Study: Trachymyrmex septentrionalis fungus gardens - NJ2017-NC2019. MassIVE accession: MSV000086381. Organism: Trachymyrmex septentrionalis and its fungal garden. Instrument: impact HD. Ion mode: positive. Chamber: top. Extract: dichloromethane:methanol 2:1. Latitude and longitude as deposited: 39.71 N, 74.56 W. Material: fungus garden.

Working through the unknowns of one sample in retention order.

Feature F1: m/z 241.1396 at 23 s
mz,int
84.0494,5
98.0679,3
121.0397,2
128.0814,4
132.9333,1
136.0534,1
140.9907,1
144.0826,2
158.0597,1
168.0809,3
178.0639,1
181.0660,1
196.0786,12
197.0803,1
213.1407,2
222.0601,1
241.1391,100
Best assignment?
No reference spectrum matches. No formula scored well. Small ions: 128.0814 C5H10N3O+.

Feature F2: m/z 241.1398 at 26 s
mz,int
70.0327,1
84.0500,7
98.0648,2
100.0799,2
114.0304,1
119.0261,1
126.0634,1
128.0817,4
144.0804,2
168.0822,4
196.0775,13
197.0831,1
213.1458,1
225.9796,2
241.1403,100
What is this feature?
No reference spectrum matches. No formula scored well. Small ions: 128.0817 C5H10N3O+.

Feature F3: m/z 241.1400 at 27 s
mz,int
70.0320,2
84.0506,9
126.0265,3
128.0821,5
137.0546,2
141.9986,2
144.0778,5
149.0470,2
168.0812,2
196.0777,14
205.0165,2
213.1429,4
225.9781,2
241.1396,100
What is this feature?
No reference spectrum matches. No formula scored well. Small ions: 128.0821 C5H10N3O+.

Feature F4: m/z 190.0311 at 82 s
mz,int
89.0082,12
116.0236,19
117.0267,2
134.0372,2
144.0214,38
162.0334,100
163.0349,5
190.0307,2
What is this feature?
Reads as calcium adduct ion (CaC6H13NOCl+).

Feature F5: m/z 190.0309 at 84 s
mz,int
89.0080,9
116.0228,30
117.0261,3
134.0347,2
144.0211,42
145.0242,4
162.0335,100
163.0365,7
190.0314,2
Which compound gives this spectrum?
Reads as calcium adduct ion (CaC6H13NOCl+).

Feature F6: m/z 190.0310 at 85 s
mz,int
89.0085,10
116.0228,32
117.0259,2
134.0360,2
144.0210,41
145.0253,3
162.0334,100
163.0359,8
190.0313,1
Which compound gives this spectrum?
Reads as calcium adduct ion (CaC6H13NOCl+).

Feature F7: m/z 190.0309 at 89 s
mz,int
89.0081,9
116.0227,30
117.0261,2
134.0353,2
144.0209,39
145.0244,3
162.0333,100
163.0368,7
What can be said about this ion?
Reads as calcium adduct ion (CaC6H13NOCl+).

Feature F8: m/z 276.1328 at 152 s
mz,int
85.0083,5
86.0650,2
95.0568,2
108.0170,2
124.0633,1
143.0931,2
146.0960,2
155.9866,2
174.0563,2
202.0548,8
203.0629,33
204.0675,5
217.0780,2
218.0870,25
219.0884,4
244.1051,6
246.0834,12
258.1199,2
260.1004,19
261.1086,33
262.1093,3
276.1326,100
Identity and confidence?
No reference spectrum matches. No formula scored well. Precursor loses CH4O to 244.1051. Small ions: 146.0960 C10H12N+, 143.0931 C5H11N4O+.

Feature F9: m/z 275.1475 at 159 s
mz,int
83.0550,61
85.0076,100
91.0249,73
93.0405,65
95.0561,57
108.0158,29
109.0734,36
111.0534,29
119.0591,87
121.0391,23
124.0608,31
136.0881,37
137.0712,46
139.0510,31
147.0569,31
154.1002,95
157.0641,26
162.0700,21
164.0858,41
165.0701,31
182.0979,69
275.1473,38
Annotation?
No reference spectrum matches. No formula scored well. Small ions: 137.0712 C7H9N2O+.

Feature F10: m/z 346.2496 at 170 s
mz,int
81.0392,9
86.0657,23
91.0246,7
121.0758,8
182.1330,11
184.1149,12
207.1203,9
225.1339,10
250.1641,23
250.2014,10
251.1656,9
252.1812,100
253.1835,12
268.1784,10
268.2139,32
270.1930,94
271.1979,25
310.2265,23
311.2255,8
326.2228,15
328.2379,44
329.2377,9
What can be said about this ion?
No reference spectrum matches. No formula scored well. Precursor loses H2O to 328.2379. Small ions: 121.0758 C7H9N2+.

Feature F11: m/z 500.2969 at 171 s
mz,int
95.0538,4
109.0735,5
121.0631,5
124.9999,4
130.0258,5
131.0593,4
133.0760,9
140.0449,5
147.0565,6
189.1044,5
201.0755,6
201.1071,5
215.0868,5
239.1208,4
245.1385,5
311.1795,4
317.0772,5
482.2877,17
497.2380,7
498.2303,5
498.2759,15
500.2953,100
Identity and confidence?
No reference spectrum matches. No formula scored well. Small ions: 133.0760 C8H9N2+.

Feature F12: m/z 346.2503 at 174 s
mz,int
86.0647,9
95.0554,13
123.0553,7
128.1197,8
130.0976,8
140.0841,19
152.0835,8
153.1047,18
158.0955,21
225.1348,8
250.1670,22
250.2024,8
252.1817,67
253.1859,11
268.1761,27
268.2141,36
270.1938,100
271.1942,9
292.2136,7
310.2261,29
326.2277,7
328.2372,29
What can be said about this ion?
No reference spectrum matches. No formula scored well. Small ions: 130.0976 C5H12N3O+, 123.0553 C6H7N2O+.

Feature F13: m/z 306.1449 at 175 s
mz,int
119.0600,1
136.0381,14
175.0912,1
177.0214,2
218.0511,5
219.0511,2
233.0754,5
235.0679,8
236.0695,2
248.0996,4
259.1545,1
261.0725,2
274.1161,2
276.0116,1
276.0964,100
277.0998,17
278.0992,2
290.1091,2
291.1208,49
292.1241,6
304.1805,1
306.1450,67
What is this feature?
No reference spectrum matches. Tentative formulas, best first: C16H21FN3S+ 0.64. The first would be C16H20FN3S as [M+H]+.

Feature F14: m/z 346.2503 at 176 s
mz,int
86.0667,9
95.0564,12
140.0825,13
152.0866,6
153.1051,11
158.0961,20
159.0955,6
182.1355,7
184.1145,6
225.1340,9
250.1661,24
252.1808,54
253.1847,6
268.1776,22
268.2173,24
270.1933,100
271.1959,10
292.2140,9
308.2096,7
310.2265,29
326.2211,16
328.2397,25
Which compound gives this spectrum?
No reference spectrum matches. No formula scored well. Precursor loses H2O to 328.2397. Small ions: 158.0961 C11H12N+.

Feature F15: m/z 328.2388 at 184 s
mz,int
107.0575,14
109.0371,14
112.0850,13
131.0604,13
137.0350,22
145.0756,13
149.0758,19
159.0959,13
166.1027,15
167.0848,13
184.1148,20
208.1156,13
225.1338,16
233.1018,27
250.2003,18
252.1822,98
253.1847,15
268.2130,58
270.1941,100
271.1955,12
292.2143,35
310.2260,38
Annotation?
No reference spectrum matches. No formula scored well. Small ions: 145.0756 C9H9N2+, 131.0604 C8H7N2+.

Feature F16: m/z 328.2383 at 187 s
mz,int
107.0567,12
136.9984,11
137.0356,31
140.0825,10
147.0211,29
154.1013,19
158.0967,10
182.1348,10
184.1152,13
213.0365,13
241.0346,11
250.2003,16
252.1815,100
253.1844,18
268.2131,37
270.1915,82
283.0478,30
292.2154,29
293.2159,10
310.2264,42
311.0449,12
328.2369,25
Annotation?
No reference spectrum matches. No formula scored well. Precursor loses H2O to 310.2264. Small ions: 158.0967 C11H12N+.

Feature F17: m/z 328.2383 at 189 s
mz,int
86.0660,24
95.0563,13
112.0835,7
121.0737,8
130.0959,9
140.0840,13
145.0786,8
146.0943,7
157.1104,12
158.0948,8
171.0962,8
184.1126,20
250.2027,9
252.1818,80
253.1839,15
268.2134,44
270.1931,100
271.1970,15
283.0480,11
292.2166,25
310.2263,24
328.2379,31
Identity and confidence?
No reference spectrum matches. No formula scored well. Precursor loses H2O to 310.2263, 2 H2O to 292.2166.

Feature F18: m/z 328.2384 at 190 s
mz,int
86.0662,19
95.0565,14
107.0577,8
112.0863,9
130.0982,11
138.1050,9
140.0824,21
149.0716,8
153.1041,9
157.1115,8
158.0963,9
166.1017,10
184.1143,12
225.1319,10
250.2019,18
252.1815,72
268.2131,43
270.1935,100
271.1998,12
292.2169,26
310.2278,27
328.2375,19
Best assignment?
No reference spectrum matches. No formula scored well. Precursor loses H2O to 310.2278, 2 H2O to 292.2169. Small ions: 158.0963 C11H12N+.

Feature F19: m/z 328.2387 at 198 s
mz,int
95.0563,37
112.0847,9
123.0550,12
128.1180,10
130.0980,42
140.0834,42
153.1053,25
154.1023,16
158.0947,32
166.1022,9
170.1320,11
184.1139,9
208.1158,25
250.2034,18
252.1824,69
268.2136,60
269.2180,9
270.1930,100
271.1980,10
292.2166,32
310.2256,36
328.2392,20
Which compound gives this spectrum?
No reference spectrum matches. No formula scored well. Precursor loses 2 H2O to 292.2166. Small ions: 130.0980 C5H12N3O+, 128.1180 C6H14N3+, 123.0550 C6H7N2O+.

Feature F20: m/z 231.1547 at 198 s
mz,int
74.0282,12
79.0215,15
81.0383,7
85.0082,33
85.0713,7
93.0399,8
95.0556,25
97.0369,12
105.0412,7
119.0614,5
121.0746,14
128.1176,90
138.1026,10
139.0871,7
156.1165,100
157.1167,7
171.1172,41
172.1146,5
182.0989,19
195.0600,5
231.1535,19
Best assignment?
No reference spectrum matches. No formula scored well.

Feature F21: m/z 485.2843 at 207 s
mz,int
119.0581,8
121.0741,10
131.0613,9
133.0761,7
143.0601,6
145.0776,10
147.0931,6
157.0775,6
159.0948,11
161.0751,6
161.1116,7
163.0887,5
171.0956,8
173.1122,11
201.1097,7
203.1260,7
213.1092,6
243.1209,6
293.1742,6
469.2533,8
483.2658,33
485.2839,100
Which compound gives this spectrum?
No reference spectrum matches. No formula scored well. Small ions: 143.0601 C9H7N2+, 133.0761 C8H9N2+.

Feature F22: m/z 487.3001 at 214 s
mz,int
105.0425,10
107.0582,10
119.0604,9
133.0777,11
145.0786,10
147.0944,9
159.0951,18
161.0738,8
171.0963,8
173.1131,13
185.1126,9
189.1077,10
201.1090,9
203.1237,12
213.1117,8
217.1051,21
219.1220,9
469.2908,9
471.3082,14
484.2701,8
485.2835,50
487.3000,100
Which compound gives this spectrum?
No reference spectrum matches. No formula scored well. Small ions: 119.0604 C7H7N2+.
